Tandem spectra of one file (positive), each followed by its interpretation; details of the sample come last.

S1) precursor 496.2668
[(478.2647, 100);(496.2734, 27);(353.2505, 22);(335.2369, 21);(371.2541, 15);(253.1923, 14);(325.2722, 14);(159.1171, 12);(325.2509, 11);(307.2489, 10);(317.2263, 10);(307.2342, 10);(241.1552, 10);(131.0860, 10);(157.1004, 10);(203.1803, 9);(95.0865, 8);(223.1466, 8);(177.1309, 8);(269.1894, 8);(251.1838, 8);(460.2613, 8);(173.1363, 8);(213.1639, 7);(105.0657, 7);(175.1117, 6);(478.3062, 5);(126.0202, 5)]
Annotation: Fragments with one fitting formula: 131.0860 C10H11+, 105.0657 C3H9N2O2+, 95.0865 C7H11+. Formula: undetermined. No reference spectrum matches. RT = 4.7 min

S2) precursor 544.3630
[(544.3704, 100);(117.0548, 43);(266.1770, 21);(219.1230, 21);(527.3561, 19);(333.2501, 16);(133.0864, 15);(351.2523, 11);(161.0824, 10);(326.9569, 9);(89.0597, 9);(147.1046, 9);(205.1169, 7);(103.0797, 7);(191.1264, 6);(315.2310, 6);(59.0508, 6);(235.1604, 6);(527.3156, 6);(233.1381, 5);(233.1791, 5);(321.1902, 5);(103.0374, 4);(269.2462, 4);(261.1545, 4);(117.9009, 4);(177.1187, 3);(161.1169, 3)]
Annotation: Fragments with one fitting formula: 117.0548 C5H9O3+, 89.0597 C4H9O2+, 59.0508 C3H7O+. Formula: undetermined. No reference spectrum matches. RT = 4.7 min

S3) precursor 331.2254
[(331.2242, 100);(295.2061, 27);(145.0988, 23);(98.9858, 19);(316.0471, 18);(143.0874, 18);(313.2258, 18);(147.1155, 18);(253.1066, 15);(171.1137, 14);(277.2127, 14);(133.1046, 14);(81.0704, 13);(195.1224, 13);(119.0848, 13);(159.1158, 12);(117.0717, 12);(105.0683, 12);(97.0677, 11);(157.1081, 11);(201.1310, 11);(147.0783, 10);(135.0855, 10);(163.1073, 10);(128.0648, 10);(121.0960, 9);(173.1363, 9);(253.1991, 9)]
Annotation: Precursor loses 2 H2O to 295.2061. Fragments with one fitting formula: 81.0704 C6H9+. Formula: undetermined. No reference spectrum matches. RT = 4.7 min

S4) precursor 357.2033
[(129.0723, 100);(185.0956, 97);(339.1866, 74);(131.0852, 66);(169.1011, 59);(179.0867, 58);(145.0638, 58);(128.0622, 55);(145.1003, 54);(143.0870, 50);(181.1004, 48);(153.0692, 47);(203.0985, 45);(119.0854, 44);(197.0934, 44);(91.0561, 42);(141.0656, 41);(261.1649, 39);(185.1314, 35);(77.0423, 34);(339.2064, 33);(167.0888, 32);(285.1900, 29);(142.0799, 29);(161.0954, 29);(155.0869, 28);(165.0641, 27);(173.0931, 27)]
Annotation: The ion is C20H30NaO4+. This ion alone may not settle the call. RT = 4.7 min.
Peak formulas, by exact mass: 119.0854 C9H11+ | 131.0852 C10H11+ | 143.0870 C11H11+ | 145.0638 C8H10NaO+ | 155.0869 C12H11+ | 169.1011 C13H13+ | 173.0931 C10H14NaO+ | 179.0867 C14H11+ | 197.0934 C12H14NaO+ | 261.1649 C20H21+ (loss of H9NaO4)

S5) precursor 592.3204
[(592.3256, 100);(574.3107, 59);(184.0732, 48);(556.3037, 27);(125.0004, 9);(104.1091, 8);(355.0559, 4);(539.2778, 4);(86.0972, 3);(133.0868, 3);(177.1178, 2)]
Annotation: Ion C28H51NO10P+, likely [M+H]+ of C28H50NO10P; structure open. Likely class: Fatty Acyls. RT = 4.7 min.
Peak formulas, by exact mass: 86.0972 C5H12N+ | 125.0004 C2H6O4P+ | 133.0868 C6H13O3+ | 184.0732 C5H15NO4P+ | 539.2778 C28H44O8P+ (loss of 2 H2O + NH3) | 556.3037 C28H47NO8P+ (loss of 2 H2O) | 592.3256 C28H51NO10P+ (precursor)
Structure candidates for C28H50NO10P [M+H]+, most likely first: 2-(prostaglandin E2)-glycero-3-phosphocholine, CCCCCC(O)C=CC1C(O)CC(=O)C1CC=CCCCC(=O)OC(CO)COP(=O)([O-])OCC[N+](C)(C)C (0.21) | 2-(prostaglandin H2)-glycero-3-phosphocholine, CCCCCC(O)C=CC1C2CC(OO2)C1CC=CCCCC(=O)OC(CO)COP(=O)([O-])OCC[N+](C)(C)C (0.15) | something else (0.64)

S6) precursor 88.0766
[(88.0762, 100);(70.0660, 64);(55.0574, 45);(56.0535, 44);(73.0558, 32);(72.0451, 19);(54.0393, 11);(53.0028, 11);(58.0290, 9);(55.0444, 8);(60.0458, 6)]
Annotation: Precursor loses H2O to 70.0660. Fragments with one fitting formula: 72.0451 C3H6NO+, 70.0660 C4H8N+, 60.0458 C2H6NO+, 58.0290 C2H4NO+. Formula: undetermined. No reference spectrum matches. RT = 4.7 min

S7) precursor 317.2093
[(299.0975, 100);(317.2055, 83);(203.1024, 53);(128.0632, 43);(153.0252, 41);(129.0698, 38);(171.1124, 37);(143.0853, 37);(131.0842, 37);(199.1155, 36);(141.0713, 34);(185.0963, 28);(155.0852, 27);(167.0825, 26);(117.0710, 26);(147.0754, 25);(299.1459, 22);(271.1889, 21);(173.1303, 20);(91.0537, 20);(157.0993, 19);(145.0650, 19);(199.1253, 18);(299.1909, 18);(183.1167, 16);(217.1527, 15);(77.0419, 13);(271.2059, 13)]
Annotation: Ion C20H29O3+, likely [M+H]+ of C20H28O3; structure open. RT = 4.7 min

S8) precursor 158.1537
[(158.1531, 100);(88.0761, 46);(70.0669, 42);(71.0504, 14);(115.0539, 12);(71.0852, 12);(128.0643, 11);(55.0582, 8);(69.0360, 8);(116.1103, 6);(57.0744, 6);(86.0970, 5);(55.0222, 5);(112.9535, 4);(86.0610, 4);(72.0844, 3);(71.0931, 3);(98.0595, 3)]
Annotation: The ion is C9H20NO+. A better scan would help confirm this. RT = 4.7 min

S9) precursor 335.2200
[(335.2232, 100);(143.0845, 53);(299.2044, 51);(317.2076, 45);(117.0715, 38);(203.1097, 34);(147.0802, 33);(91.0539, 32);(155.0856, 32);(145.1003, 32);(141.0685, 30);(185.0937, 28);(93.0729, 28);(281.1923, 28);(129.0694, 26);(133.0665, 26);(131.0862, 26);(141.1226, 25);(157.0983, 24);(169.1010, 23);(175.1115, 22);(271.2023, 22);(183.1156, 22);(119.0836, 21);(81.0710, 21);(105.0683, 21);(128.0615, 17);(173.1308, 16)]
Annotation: The ion is C20H31O4+. RT = 4.8 min

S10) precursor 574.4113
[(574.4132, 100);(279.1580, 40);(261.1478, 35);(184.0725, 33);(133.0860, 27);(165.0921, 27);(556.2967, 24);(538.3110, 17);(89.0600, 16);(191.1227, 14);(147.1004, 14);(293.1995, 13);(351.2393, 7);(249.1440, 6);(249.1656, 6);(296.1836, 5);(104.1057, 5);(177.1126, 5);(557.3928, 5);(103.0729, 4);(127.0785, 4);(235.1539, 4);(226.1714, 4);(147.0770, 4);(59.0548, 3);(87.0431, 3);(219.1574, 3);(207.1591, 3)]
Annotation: Fragments with one fitting formula: 89.0600 C4H9O2+, 87.0431 C4H7O2+. Formula: undetermined. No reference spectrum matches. RT = 4.8 min

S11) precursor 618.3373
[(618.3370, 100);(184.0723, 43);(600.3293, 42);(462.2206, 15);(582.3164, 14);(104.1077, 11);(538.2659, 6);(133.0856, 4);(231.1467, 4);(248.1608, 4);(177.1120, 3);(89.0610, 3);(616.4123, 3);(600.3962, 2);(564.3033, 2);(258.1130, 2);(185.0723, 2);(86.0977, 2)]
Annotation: Tentatively the lipid PC 22:4;O2 (C30H52NO10P, [M+H]+). RT = 4.8 min.
Peak formulas, by exact mass: 86.0977 C5H12N+ | 89.0610 C4H9O2+ | 104.1077 C5H14NO+ | 133.0856 C6H13O3+ | 177.1120 C8H17O4+ | 582.3164 C30H49NO8P+ (loss of 2 H2O) | 600.3293 C30H51NO9P+ (loss of H2O) | 618.3370 C30H53NO10P+ (precursor)

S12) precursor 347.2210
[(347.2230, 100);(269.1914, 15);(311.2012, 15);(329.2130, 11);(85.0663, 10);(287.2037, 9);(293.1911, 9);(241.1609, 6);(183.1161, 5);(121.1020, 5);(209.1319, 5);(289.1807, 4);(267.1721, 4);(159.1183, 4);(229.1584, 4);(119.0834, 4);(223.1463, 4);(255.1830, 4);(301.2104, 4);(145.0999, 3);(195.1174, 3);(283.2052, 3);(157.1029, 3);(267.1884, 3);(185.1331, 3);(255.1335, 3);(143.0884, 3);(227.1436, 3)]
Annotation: Ion C21H31O4+, likely [M+H]+ of C21H30O4; structure open. RT = 4.8 min.
Peak formulas, by exact mass: 85.0663 C5H9O+ | 121.1020 C9H13+ | 157.1029 C12H13+ | 159.1183 C12H15+ | 183.1161 C14H15+ | 185.1331 C14H17+ | 227.1436 C16H19O+ | 229.1584 C16H21O+ | 241.1609 C17H21O+ | 269.1914 C19H25O+ (loss of C2H6O3) | 283.2052 C20H27O+ (loss of CH2O2 + H2O) | 287.2037 C19H27O2+ (loss of C2H4O2) | 289.1807 C18H25O3+ (loss of C3H6O) | 293.1911 C21H25O+ (loss of 3 H2O) | 311.2012 C21H27O2+ (loss of 2 H2O) | 329.2130 C21H29O3+ (loss of H2O) | 347.2230 C21H31O4+ (precursor)
Structure candidates for C21H30O4 [M+H]+, most likely first: 21-Deoxycortisol, CC(=O)C1(O)CCC2C3CCC4=CC(=O)CCC4(C)C3C(O)CC21C (0.22) | something else (0.78)

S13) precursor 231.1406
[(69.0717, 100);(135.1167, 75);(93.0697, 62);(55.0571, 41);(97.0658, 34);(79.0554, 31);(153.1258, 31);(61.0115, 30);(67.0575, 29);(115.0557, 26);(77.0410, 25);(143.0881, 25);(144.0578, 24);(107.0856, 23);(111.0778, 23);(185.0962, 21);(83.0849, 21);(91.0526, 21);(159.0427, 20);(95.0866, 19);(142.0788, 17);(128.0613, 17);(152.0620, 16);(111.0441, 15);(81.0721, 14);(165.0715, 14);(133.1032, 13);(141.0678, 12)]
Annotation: The ion is C12H23O2S+. This ion alone may not settle the call. Much of the strong signal is not assigned to this ion. RT = 4.8 min

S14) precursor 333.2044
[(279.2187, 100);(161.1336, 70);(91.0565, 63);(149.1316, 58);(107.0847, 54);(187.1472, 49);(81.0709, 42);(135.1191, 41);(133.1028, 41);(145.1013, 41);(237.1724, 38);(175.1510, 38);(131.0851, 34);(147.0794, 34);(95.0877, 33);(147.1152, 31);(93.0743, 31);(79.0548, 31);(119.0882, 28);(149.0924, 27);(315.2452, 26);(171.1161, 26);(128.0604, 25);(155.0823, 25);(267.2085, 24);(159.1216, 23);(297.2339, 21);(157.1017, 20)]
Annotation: Ion C20H29O4+, likely [M+H]+ of C20H28O4; structure open. RT = 4.9 min

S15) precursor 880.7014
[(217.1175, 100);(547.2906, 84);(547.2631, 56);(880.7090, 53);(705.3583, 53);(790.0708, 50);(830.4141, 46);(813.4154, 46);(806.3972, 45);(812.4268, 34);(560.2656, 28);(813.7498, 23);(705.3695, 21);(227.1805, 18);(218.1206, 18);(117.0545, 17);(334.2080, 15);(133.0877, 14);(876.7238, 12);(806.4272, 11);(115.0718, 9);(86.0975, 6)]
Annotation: Fragments with one fitting formula: 117.0545 C5H9O3+, 86.0975 C5H12N+. Formula: undetermined. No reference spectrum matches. RT = 4.9 min

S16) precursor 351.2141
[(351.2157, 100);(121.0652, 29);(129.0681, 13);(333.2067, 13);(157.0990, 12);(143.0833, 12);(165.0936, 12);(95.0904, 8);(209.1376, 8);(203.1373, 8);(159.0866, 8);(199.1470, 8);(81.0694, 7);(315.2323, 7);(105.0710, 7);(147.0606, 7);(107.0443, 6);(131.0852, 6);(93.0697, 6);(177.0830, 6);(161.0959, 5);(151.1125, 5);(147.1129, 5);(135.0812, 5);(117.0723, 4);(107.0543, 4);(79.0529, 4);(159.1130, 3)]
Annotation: The ion is C20H31O5+. RT = 4.9 min

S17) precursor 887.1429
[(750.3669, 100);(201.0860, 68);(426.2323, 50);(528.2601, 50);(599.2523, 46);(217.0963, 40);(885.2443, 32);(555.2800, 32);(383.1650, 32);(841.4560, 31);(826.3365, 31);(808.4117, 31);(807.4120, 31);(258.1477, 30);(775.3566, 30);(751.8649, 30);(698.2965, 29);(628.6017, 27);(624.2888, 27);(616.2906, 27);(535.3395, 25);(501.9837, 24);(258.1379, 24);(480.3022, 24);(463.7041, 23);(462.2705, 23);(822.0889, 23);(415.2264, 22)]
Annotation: Formula: undetermined. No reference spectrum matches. RT = 4.9 min

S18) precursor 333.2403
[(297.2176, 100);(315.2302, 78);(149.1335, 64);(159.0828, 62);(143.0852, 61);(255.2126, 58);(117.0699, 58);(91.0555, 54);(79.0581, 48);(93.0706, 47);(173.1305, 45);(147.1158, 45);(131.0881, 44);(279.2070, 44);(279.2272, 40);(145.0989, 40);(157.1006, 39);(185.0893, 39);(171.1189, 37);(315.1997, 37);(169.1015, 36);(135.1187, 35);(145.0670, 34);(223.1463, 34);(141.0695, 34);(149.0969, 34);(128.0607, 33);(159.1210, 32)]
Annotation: The ion is C21H33O3+. RT = 4.9 min

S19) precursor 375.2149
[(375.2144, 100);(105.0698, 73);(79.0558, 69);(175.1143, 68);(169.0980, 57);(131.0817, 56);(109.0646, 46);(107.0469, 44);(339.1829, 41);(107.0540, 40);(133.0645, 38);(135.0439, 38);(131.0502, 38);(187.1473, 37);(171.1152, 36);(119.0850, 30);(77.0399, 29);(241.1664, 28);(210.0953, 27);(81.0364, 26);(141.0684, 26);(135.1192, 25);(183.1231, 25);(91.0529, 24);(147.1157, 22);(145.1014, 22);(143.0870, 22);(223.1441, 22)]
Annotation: Fragments with one fitting formula: 143.0870 C11H11+, 79.0558 C6H7+, 77.0399 C6H5+. Formula: undetermined. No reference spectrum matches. RT = 4.9 min

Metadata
Organism: Homo sapiens
Mass spectrometer: Q-Tof Premier
Study design: Serum metabolomics of human samples analysed by LC-MS on a Q-Tof Premier.
Sample metadata: material: serum; method: Q-Tof Premier
Study: serum metabolomics
Keywords: serum, metabolomics
